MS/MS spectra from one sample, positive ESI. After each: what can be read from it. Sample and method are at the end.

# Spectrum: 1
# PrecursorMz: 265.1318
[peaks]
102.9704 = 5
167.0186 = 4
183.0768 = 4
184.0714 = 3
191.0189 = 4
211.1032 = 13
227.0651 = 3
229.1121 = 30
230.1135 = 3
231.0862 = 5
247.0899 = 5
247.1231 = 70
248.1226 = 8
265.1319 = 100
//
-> Best ion formula, uncertain: C17H17N2O+. A better scan would help confirm this. Eluted at 367 s.
Annotated peaks: 265.1319: C17H17N2O+ (precursor); 247.1231: C17H15N2+ (H2O lost)

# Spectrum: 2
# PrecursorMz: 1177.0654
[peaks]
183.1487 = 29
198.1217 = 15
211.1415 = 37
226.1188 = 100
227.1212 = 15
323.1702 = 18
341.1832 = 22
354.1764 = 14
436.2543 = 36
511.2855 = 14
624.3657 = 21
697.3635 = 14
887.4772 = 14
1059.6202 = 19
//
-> Unassigned. Eluted at 311 s.

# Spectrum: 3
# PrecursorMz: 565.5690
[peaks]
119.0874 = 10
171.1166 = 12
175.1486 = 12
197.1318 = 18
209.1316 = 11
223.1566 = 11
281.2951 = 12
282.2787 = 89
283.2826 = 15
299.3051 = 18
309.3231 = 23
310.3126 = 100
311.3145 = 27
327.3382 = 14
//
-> Ion formula C36H73N2O2+; adduct and structure open. A better scan would help confirm this. Eluted at 549 s.

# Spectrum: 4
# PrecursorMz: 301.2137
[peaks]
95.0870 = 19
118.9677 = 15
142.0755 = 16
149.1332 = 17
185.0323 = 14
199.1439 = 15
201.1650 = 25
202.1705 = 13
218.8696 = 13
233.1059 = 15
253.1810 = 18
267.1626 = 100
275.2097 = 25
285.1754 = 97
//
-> Best ion formula, uncertain: C18H30NaO2+. A better scan would help confirm this. Much of the strong signal is not assigned to this ion. Eluted at 463 s.

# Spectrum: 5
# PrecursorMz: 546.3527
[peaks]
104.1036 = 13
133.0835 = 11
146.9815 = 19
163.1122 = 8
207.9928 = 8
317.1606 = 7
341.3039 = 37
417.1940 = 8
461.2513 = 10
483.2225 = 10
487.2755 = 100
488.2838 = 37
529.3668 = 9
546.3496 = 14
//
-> Ion formula C26H54NNaO7P+; adduct and structure open. Eluted at 430 s.

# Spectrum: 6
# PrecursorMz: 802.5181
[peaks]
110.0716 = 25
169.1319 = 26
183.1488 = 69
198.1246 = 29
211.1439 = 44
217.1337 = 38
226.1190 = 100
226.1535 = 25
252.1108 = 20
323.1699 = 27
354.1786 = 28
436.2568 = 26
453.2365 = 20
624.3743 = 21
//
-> No confident match or formula. Eluted at 306 s.

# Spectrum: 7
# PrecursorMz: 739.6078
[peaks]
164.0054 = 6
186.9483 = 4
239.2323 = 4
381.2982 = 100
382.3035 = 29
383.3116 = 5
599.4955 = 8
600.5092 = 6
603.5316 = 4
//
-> Ion formula C42H84NaO8+; adduct and structure open. A better scan would help confirm this. Eluted at 520 s.
Annotated peaks: 383.3116: C21H44NaO4+

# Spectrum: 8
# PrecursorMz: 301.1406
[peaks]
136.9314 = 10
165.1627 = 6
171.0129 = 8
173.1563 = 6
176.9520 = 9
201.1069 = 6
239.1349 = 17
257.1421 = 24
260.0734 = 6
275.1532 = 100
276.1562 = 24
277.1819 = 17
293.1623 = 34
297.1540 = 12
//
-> Ion formula C16H22NaO4+; adduct and structure open. This ion alone may not settle the call. Much of the strong signal is not assigned to this ion. Eluted at 417 s.

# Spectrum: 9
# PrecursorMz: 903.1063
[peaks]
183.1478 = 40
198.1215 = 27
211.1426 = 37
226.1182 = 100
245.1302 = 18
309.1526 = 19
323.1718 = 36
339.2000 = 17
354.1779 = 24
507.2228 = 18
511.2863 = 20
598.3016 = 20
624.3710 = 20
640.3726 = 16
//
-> Unassigned. Eluted at 300 s.

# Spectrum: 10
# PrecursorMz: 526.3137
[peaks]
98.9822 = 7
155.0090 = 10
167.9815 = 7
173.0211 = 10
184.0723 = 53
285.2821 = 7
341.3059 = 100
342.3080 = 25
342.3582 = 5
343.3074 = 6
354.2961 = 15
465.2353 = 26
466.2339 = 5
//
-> A weak lead: LPS 18:0, C24H48NO9P, [M+H]+. Eluted at 427 s.
Annotated peaks: 341.3059: C21H41O3+ (C3H8NO6P lost); 184.0723: C5H15NO4P+; 173.0211: C3H10O6P+

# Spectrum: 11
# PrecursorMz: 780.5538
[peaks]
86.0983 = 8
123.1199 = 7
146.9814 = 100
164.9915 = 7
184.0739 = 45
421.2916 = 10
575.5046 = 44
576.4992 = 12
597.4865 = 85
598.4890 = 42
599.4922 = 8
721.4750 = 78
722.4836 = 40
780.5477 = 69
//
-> A weak lead: PC 34:2, C42H80NO8P, [M+Na]+. Eluted at 516 s.
Annotated peaks: 780.5477: C42H80NNaO8P+ (precursor); 722.4836: C39H72NaO8P+•; 721.4750: C39H71NaO8P+ (C3H9N lost); 576.4992: C36H66NO4+; 164.9915: C2H7NaO5P+; 146.9814: C2H5NaO4P+

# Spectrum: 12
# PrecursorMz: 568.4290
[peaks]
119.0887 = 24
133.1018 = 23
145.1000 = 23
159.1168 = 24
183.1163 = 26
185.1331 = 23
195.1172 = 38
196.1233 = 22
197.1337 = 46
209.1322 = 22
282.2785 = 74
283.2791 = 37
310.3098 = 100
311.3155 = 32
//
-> Fragments with one fitting formula: 159.1168 C12H15+, 145.1000 C11H13+, 133.1018 C10H13+. Eluted at 550 s.

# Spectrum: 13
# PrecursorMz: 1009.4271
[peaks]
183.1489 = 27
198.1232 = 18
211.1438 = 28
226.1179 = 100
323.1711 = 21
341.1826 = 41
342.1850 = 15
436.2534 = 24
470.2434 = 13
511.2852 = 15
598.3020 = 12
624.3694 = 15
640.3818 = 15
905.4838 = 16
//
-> No confident match or formula. Eluted at 303 s.

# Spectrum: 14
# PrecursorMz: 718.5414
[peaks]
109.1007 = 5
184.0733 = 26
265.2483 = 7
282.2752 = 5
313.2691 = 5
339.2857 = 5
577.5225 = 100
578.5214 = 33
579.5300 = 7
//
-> Ion formula C39H77NO8P+; adduct and structure open. A better scan would help confirm this. Eluted at 509 s.

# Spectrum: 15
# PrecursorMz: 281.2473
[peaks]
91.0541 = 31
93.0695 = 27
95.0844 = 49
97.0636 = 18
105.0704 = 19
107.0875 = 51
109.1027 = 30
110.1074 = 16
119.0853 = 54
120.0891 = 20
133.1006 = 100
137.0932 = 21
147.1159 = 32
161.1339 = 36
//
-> Ion formula C18H33O2+; adduct and structure open. A better scan would help confirm this. Eluted at 487 s.
Annotated peaks: 147.1159: C11H15+ (C7H18O2 lost); 133.1006: C10H13+ (C8H20O2 lost); 119.0853: C9H11+ (C9H22O2 lost); 105.0704: C8H9+ (C10H24O2 lost); 97.0636: C6H9O+ (C12H24O lost); 95.0844: C7H11+ (C11H22O2 lost); 93.0695: C7H9+ (C11H24O2 lost); 91.0541: C7H7+ (C11H26O2 lost)

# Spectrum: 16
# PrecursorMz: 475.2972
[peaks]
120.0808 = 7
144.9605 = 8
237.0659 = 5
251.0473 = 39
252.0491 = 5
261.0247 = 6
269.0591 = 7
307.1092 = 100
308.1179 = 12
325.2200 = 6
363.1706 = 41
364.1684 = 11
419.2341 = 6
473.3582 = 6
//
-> Likely formula C28H43O4P ([M+H]+, ion C28H44O4P+). Class: Organic phosphoric acids and derivatives. Eluted at 495 s.
Annotated peaks: 419.2341: C24H36O4P+ (C4H8 lost); 363.1706: C20H28O4P+ (C8H16 lost); 308.1179: C16H21O4P+•; 307.1092: C16H20O4P+ (C12H24 lost); 237.0659: C12H14O3P+
Ranked candidates for C28H43O4P [M+H]+: bis(2,4-ditert-butylphenyl) hydrogen phosphate, CC(C)(C)c1ccc(OP(=O)(O)Oc2ccc(C(C)(C)C)cc2C(C)(C)C)c(C(C)(C)C)c1 0.30; bis(2,6-ditert-butylphenyl) hydrogen phosphate, CC(C)(C)c1cccc(C(C)(C)C)c1OP(=O)(O)Oc1c(C(C)(C)C)cccc1C(C)(C)C 0.07; CC(C)(C)CC(C)(C)c1ccc(OP(=O)(O)Oc2ccc(C(C)(C)CC(C)(C)C)cc2)cc1 0.04; bis(3,5-ditert-butylphenyl) hydrogen phosphate, CC(C)(C)c1cc(OP(=O)(O)Oc2cc(C(C)(C)C)cc(C(C)(C)C)c2)cc(C(C)(C)C)c1 0.03; something else 0.56

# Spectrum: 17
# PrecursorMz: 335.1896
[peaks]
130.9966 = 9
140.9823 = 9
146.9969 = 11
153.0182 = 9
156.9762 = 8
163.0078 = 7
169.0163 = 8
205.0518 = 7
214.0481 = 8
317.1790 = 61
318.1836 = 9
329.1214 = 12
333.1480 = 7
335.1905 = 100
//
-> Neutral losses: H2O to 317.1790. Candidate ion formulas, none certain: C16H31O5S+ (42% of fragment height). Eluted at 463 s.

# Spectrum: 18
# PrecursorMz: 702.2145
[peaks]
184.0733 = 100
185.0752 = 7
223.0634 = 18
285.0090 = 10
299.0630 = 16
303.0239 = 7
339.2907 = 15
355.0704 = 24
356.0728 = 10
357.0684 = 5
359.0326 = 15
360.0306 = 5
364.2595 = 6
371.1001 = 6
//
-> Reads as siloxane background ion. Eluted at 575 s.

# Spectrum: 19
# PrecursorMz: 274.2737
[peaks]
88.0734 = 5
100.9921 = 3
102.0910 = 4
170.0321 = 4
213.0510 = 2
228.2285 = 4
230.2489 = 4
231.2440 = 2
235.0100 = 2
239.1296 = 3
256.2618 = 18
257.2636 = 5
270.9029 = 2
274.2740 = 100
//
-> Likely formula C16H35NO2 ([M+H]+, ion C16H36NO2+). Eluted at 319 s.

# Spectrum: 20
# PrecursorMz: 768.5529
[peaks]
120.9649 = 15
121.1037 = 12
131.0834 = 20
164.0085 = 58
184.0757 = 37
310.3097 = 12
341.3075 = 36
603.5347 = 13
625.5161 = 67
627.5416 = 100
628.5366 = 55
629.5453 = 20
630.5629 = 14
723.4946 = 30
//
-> Ion formula C43H79NO8P+; adduct and structure open. Eluted at 539 s.

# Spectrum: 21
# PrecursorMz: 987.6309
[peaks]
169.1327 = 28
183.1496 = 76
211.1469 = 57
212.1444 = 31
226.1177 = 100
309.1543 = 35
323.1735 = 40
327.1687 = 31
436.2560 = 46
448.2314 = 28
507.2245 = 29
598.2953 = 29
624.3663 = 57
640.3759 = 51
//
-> Unassigned. Eluted at 330 s.

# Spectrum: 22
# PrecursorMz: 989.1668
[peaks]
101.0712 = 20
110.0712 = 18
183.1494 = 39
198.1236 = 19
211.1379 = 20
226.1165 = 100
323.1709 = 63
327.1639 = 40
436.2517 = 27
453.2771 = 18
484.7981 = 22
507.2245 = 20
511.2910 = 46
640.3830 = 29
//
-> Fragments with one fitting formula: 101.0712 C4H9N2O+. Eluted at 345 s.

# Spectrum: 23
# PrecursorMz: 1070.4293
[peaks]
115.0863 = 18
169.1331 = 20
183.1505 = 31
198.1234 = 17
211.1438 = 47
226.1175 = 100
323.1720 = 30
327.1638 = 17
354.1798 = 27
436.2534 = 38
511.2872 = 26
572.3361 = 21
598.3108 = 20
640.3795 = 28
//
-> Fragments with one fitting formula: 115.0863 C5H11N2O+. Eluted at 328 s.

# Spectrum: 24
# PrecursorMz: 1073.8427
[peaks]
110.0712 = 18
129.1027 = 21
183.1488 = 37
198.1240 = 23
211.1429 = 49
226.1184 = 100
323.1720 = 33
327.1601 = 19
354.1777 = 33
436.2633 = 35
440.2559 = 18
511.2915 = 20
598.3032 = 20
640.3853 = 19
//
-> Fragments with one fitting formula: 129.1027 C6H13N2O+. Eluted at 325 s.

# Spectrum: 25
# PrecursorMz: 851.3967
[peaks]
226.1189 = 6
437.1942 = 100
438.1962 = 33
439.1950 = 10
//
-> Best ion formula, uncertain: C48H60NaO12+. Eluted at 350 s.

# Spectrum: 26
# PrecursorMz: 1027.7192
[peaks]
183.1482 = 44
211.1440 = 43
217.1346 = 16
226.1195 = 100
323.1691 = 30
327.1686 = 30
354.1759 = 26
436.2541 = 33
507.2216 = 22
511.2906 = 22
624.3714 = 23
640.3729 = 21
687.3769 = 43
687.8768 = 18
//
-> Unassigned. Eluted at 299 s.

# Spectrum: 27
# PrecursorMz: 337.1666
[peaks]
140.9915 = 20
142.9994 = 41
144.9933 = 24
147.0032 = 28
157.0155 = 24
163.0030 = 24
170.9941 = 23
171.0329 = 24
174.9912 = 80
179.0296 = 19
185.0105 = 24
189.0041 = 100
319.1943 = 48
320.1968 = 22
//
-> Reads as metal adduct ion. A better scan would help confirm this. Eluted at 490 s.

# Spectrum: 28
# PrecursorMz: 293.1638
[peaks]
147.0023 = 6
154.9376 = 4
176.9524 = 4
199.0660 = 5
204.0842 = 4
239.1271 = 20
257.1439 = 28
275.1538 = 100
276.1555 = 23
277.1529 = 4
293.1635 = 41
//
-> Neutral losses: H2O to 275.1538. Candidate ion formulas, none certain: C19H21N2O+ (19% of fragment height). Top candidate: [M+H]+ of C19H20N2O. Eluted at 421 s.

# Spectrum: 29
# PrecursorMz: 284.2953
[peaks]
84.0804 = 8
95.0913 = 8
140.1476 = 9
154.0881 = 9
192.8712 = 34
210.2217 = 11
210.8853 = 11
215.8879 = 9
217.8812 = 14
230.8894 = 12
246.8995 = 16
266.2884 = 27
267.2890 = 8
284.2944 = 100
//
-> Best ion formula, uncertain: C18H38NO+. Eluted at 561 s.

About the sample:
Sample origin: Homo sapiens
Acquired on: maXis
Method: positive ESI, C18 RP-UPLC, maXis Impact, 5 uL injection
Material: breast milk
Extract: methanol-water (4:1)
Clinical group: healthy
